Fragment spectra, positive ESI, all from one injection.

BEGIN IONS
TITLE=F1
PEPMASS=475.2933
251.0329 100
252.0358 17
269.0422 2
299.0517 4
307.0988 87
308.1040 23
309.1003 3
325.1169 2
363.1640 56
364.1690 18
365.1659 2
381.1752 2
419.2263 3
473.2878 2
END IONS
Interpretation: Tentative composition C26H35N8O+. This ion alone may not settle the call. Observed at 352 s.

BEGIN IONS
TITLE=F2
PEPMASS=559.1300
73.0184 1
207.0147 1
223.0483 3 C11H8N2NaO2+
224.0489 2
225.0301 4
226.0269 2
227.0257 4
228.0238 1 C10H11ClNOS+
282.0357 1
283.0376 1
284.9990 2
285.9983 1 C11H6ClN3NaO3+
286.9952 3
299.0526 2 C20H11OS+
300.0521 1
301.0482 4
302.0518 1
355.0621 1
356.0609 2
357.0596 3
358.0613 1
559.1290 100 precursor
END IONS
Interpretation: Tentative composition C26H25ClN6NaO3S+. A better scan would help confirm this. Observed at 375 s.
Candidates for C26H25ClN6O3S [M+Na]+, with the chance of each: 0.08 N#CCCN(C1CCCC1)S(=O)(=O)c1ccc(Nc2ncc3c(n2)-c2ccc(Cl)cc2NC(=O)C3)cc1; 0.03 [C-]#[N+]CCN(C1CCCC1)S(=O)(=O)c1ccc(Nc2ncc3c(n2)-c2ccc(Cl)cc2NC(=O)C3)cc1; 0.89 other

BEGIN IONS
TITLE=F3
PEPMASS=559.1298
73.0182 1
223.0483 3 C11H8N2NaO2+
224.0493 1
225.0305 3
226.0296 1
227.0256 2
266.9859 1
268.9843 1
281.0403 1
283.0360 1
284.9989 2
285.9988 1 C11H6ClN3NaO3+
286.9966 2
299.0502 2
300.0515 2
301.0490 3
302.0491 1
355.0605 1
356.0630 2
357.0588 4 C22H13O3S+
358.0595 2
559.1289 100 precursor
END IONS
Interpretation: Tentative composition C26H25ClN6NaO3S+. A better scan would help confirm this. Observed at 372 s.
Candidates for C26H25ClN6O3S [M+Na]+, with the chance of each: 0.08 N#CCCN(C1CCCC1)S(=O)(=O)c1ccc(Nc2ncc3c(n2)-c2ccc(Cl)cc2NC(=O)C3)cc1; 0.03 [C-]#[N+]CCN(C1CCCC1)S(=O)(=O)c1ccc(Nc2ncc3c(n2)-c2ccc(Cl)cc2NC(=O)C3)cc1; 0.89 other

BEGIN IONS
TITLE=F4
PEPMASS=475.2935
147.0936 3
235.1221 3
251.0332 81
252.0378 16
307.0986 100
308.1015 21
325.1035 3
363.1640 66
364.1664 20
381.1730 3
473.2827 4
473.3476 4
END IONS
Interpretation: Tentative composition C26H35N8O+. This ion alone may not settle the call. Much of the strong signal is not assigned to this ion. Observed at 354 s.

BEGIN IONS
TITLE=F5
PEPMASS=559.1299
73.0185 1
207.0158 1
223.0481 4 C11H8N2NaO2+
224.0485 2
225.0299 3
226.0295 1
227.0246 2
268.9849 1
281.0383 1
283.0382 1
284.9983 2
285.9994 1 C11H6ClN3NaO3+
286.9955 2
299.0510 3
300.0497 2
301.0482 3
302.0486 1
355.0599 2
356.0607 2
357.0596 5
358.0599 2
559.1288 100 precursor
END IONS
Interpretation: Tentative composition C26H25ClN6NaO3S+. A better scan would help confirm this. Observed at 373 s.
Candidates for C26H25ClN6O3S [M+Na]+, with the chance of each: 0.08 N#CCCN(C1CCCC1)S(=O)(=O)c1ccc(Nc2ncc3c(n2)-c2ccc(Cl)cc2NC(=O)C3)cc1; 0.03 [C-]#[N+]CCN(C1CCCC1)S(=O)(=O)c1ccc(Nc2ncc3c(n2)-c2ccc(Cl)cc2NC(=O)C3)cc1; 0.89 other

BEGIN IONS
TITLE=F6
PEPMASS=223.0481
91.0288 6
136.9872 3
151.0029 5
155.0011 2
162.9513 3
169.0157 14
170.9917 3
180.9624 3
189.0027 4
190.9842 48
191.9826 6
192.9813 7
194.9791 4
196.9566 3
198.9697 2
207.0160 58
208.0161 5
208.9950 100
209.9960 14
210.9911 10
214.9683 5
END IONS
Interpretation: Losses from the precursor: 3 H2O to 169.0157. Observed at 350 s.

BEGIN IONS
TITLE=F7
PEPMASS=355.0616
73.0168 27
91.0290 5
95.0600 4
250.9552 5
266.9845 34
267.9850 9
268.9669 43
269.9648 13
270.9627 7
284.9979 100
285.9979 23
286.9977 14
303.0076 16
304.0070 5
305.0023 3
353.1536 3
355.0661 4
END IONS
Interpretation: Tentative composition C22H11O5+. Possibly formed in the source. Much of the strong signal is not assigned to this ion. Observed at 371 s.

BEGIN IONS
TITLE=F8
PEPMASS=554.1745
73.0178 11
207.0159 13
223.0482 90
224.0485 24
225.0279 75 C7H6ClN6O+
226.0281 17
227.0238 9
266.9869 21
281.0391 23
282.0401 7
284.9976 65
285.9983 17
286.9965 11
299.0507 86 C14H16ClO3S+
300.0510 30
301.0487 16 C14H10ClN4O2+
303.0087 8
355.0608 100 C15H11N6O3S+
356.0614 45
357.0583 21
359.0196 6
371.0932 14
END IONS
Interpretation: Tentative composition C26H29ClN7O3S+. This ion alone may not settle the call. Observed at 374 s.

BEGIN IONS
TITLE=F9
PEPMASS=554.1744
73.0177 12
207.0154 13
223.0481 86
224.0481 21
225.0276 71 C7H6ClN6O+
226.0271 15
227.0243 11
266.9865 18
281.0386 19
282.0397 8
284.9975 61
285.9983 17
286.9953 12
299.0509 83 C14H16ClO3S+
300.0509 25
301.0475 15
303.0091 7
355.0611 100 C15H11N6O3S+
356.0616 44
357.0594 21 C19H16ClNO2S+•
359.0203 8
371.0925 13 C16H15N6O3S+
END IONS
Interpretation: Tentative composition C26H29ClN7O3S+. This ion alone may not settle the call. Observed at 371 s.

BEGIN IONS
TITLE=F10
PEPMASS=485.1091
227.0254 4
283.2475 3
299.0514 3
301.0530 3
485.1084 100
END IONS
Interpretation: Reads as siloxane background ion. A better scan would help confirm this. Observed at 350 s.

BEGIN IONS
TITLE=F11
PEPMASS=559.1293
223.0492 2
224.0476 1
225.0284 2
226.0271 1
227.0265 1
284.9965 1
286.9946 1 C10H5ClN4NaO3+
299.0542 1 C15H8N4NaO2+
300.0500 1
301.0525 2
355.0601 1
356.0626 1 C18H15ClN3OS+
357.0586 2 C22H13O3S+
358.0614 1
559.1293 100 precursor
END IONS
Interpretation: Tentative composition C26H25ClN6NaO3S+. A better scan would help confirm this. Observed at 369 s.
Candidates for C26H25ClN6O3S [M+Na]+, with the chance of each: 0.08 N#CCCN(C1CCCC1)S(=O)(=O)c1ccc(Nc2ncc3c(n2)-c2ccc(Cl)cc2NC(=O)C3)cc1; 0.03 [C-]#[N+]CCN(C1CCCC1)S(=O)(=O)c1ccc(Nc2ncc3c(n2)-c2ccc(Cl)cc2NC(=O)C3)cc1; 0.89 other

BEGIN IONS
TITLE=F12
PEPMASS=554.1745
73.0177 9
207.0173 8 C7H4ClN6+
223.0490 81 C8H8ClN6+
224.0487 20
225.0267 59
226.0287 10
266.9868 26
267.9826 8 C11H7ClNO3S+
281.0374 26
284.9985 52
285.9967 23
286.9981 8
299.0516 85
300.0522 24
301.0473 16
303.0110 10
355.0610 100 C15H11N6O3S+
356.0621 36
357.0608 17
359.0195 10
550.6224 9
551.6305 38
END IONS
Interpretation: Tentative composition C26H29ClN7O3S+. This ion alone may not settle the call. Observed at 376 s.

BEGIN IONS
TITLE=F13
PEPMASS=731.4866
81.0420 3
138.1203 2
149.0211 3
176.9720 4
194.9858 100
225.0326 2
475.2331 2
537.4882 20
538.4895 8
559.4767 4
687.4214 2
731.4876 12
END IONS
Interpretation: Tentative composition C37H73NaO10P+. This ion alone may not settle the call. Observed at 387 s.

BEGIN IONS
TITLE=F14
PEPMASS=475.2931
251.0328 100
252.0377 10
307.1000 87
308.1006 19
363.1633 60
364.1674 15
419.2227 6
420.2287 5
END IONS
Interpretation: Tentative composition C26H35N8O+. This ion alone may not settle the call. Much of the strong signal is not assigned to this ion. Observed at 356 s.

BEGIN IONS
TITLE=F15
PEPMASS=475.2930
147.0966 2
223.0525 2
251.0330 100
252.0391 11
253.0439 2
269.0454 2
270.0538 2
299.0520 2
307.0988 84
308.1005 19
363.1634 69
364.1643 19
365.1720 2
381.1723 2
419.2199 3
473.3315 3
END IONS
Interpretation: Tentative composition C26H35N8O+. This ion alone may not settle the call. Much of the strong signal is not assigned to this ion. Observed at 351 s.

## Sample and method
Instrument: impact HD
Study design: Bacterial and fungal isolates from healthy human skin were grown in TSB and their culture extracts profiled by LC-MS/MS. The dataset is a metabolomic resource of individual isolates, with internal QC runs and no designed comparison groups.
Run type: pooled QC
Title: Human Skin Microbiome Isolates
